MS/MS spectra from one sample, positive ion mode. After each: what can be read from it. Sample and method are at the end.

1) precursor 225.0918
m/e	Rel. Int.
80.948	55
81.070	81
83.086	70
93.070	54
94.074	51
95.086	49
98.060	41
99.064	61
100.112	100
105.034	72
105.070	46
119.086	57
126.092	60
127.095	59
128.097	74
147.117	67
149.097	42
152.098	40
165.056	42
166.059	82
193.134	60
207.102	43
By mass alone: 149.097 C10H13O+, 147.117 C11H15+, 119.086 C9H11+, 105.070 C8H9+, 100.112 C6H14N+, 93.070 C7H9+, 83.086 C6H11+. Observed at 12.9 min.

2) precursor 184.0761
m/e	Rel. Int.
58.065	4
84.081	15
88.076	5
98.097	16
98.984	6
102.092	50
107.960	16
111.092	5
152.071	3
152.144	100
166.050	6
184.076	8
Unknown. Observed at 12.4 min.

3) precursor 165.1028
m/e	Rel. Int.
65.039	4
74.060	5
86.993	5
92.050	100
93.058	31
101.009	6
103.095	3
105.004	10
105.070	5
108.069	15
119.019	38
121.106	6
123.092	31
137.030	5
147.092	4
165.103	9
Tentatively N-methyl-N'-phenylacetohydrazide, CC(=O)N(C)Nc1ccccc1 or a related isomer (C9H12N2O, [M+H]+). Observed at 12.3 min.
Peaks:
  m/z 74.060 C3H8NO+
  m/z 92.050 C6H6N+
  m/z 93.058 C6H7N+•
  m/z 105.070 C8H9+
  m/z 108.069 C6H8N2+•
  m/z 123.092 C7H11N2+
  m/z 147.092 C9H11N2+
  m/z 165.103 C9H13N2O+ precursor
Possible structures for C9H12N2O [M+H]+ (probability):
  18% N-methyl-N'-phenylacetohydrazide, CC(=O)N(C)Nc1ccccc1
  82% something else

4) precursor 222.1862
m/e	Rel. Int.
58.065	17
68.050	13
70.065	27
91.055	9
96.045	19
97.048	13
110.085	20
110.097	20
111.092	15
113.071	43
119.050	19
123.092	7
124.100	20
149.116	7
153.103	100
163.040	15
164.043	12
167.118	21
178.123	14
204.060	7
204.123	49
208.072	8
Likely formula C14H23NO ([M+H]+, ion C14H24NO+). Some main peaks are unassigned, so the spectrum may be mixed. Observed at 12.2 min.

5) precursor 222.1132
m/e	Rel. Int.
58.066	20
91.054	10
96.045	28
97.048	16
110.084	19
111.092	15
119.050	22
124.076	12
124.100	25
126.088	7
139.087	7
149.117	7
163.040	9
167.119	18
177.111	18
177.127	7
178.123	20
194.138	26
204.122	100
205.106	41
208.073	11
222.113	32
Tentative composition C12H16NO3+. Some main peaks are unassigned, so the spectrum may be mixed. Observed at 12.0 min.

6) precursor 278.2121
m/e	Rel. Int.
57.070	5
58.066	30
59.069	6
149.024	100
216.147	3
The ion is C17H28NO2+. Some main peaks are unassigned, so the spectrum may be mixed. Observed at 12.7 min.

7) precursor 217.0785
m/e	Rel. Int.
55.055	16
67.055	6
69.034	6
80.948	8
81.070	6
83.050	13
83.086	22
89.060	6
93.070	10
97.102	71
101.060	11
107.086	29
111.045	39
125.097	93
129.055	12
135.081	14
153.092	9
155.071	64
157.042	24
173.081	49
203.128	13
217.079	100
Tentative composition C13H14OP+. This spectrum alone may not be enough to confirm it. Observed at 12.6 min.

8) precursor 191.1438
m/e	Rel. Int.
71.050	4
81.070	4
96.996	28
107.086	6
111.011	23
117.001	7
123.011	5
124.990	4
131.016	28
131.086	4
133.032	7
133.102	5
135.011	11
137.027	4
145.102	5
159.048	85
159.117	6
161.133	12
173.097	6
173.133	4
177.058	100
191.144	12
Tentative composition C13H19O+. Some main peaks are unassigned, so the spectrum may be mixed. Observed at 13.0 min.

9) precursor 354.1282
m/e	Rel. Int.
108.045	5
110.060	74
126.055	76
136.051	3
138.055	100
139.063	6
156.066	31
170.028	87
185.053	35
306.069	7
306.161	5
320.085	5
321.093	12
Tentative composition C19H20N3O2S+. This spectrum alone may not be enough to confirm it. Observed at 12.9 min.
Peaks:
  m/z 108.045 C6H6NO+
  m/z 110.060 C6H8NO+
  m/z 126.055 C6H8NO2+
  m/z 138.055 C7H8NO2+
  m/z 170.028 C7H8NO2S+
  m/z 306.161 C19H20N3O+
Possible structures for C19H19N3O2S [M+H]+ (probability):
  14% CC(=O)N1CCN(C2=Nc3ccccc3S(=O)c3ccccc32)CC1 (in silico)
  86% something else

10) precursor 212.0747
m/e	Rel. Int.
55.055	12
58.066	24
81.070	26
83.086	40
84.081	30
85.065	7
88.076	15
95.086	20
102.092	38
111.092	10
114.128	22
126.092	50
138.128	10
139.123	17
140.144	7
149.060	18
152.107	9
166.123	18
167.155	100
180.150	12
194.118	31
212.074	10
By mass alone: 126.092 C7H12NO+, 95.086 C7H11+, 88.076 C4H10NO+, 85.065 C5H9O+, 84.081 C5H10N+, 83.086 C6H11+, 81.070 C6H9+, 58.066 C3H8N+, 55.055 C4H7+. Often a marker: 84.081 (lysine or pipecolate immonium); isomers are possible. Observed at 12.0 min.

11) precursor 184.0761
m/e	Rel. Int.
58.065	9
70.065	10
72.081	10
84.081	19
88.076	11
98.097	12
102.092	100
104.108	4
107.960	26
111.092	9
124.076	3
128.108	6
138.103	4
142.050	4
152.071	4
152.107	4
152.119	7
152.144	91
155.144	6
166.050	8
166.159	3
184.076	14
By mass alone: 111.092 C6H11N2+, 88.076 C4H10NO+, 58.065 C3H8N+. Observed at 13.1 min.

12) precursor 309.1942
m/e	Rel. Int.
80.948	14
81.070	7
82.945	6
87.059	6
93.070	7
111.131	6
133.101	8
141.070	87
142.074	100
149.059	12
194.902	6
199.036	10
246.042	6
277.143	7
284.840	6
By mass alone: 141.070 C11H9+, 93.070 C7H9+, 81.070 C6H9+. Observed at 12.7 min.

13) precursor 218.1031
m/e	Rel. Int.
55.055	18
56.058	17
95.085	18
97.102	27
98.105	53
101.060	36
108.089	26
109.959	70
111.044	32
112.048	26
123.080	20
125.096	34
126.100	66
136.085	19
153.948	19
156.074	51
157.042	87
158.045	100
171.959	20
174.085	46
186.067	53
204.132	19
By mass alone: 158.045 C6H8NO4+, 111.044 C6H7O2+, 101.060 C5H9O2+, 55.055 C4H7+. Observed at 12.6 min.

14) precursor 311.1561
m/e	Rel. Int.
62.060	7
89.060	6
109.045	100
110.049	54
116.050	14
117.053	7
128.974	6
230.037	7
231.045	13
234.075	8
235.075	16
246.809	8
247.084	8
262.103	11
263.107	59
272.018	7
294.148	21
[M+H]+ of C19H19FN2O, probably N-desmethyl-citalopram, CNCCCC1(c2ccc(F)cc2)OCc2cc(C#N)ccc21. Observed at 12.7 min.
Peaks:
  m/z 62.060 C2H8NO+
  m/z 109.045 C7H6F+ fluorobenzyl
  m/z 110.049 C5H6N2O+•
  m/z 116.050 C8H6N+
  m/z 262.103 C18H13FN+
Possible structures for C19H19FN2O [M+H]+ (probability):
  79% N-desmethyl-citalopram, CNCCCC1(c2ccc(F)cc2)OCc2cc(C#N)ccc21
  21% something else

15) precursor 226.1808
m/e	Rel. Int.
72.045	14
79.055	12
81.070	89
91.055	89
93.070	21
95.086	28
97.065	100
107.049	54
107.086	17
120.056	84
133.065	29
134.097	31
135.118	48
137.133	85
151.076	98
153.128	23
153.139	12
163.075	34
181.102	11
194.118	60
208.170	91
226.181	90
The ion is C13H24NO2+. This scan alone may not settle the call. Observed at 12.4 min.
Peaks:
  m/z 72.045 C3H6NO+
  m/z 79.055 C6H7+
  m/z 81.070 C6H9+
  m/z 91.055 C7H7+
  m/z 93.070 C7H9+
  m/z 95.086 C7H11+
  m/z 97.065 C6H9O+
  m/z 107.049 C7H7O+
  m/z 107.086 C8H11+
  m/z 135.118 C10H15+
  m/z 137.133 C10H17+
  m/z 153.128 C10H17O+
  m/z 208.170 C13H22NO+
  m/z 226.181 C13H24NO2+ precursor

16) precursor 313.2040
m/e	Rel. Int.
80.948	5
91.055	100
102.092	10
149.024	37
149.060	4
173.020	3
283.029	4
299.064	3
By mass alone: 102.092 C5H12NO+, 91.055 C7H7+. Often a marker: 91.055 (benzyl or tropylium); isomers are possible. Observed at 12.3 min.

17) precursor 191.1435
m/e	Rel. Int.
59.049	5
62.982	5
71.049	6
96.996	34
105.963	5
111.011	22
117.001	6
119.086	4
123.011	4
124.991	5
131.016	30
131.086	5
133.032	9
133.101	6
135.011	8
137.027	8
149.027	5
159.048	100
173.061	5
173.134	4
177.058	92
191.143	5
Tentative composition C13H19O+. Some main peaks are unassigned, so the spectrum may be mixed. Observed at 12.6 min.

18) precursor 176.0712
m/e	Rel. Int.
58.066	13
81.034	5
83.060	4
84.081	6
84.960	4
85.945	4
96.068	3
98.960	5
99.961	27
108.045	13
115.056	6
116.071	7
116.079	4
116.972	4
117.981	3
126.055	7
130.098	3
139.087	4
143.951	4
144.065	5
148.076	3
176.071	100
The ion is C10H10NO2+. This scan alone may not settle the call. Observed at 12.5 min.

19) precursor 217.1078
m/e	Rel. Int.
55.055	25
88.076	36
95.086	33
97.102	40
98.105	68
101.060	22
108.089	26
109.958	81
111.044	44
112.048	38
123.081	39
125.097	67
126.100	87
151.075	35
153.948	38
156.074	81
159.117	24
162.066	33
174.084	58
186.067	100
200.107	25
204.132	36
Tentative composition C10H17O5+. This spectrum alone may not be enough to confirm it. Some main peaks are unassigned, so the spectrum may be mixed. Observed at 13.0 min.

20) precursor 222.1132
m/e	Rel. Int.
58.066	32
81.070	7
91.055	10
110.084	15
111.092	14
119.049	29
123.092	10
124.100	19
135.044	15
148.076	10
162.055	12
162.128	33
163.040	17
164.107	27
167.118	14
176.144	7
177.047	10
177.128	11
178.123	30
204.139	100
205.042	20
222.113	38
Likely formula C12H15NO3 ([M+H]+, ion C12H16NO3+). Observed at 13.0 min.
Peaks:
  m/z 58.066 C3H8N+
  m/z 81.070 C6H9+
  m/z 91.055 C7H7+
  m/z 119.049 C8H7O+
  m/z 135.044 C8H7O2+
  m/z 148.076 C9H10NO+
  m/z 162.055 C9H8NO2+
  m/z 163.040 C9H7O3+
  m/z 164.107 C10H14NO+
  m/z 178.123 C11H16NO+
  m/z 222.113 C12H16NO3+ precursor

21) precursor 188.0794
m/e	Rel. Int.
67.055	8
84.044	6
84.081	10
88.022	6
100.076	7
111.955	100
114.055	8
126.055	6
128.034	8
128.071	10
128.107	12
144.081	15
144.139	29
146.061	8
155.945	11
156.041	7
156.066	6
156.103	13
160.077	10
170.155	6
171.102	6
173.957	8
By mass alone: 156.066 C7H10NO3+, 128.071 C6H10NO2+, 128.034 C5H6NO3+, 114.055 C5H8NO2+, 84.081 C5H10N+, 67.055 C5H7+. Observed at 12.4 min.

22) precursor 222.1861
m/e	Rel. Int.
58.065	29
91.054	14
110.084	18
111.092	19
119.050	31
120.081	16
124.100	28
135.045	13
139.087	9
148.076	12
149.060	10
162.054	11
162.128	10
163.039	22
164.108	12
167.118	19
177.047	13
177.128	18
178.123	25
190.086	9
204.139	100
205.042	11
Tentative composition C14H24NO+. Observed at 12.9 min.

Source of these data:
Mass spectrometer: Q Exactive
Preparation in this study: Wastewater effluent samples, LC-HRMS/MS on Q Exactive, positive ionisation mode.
Method: positive mode LC-MS/MS Q Exactive
Material: wastewater effluent
Project: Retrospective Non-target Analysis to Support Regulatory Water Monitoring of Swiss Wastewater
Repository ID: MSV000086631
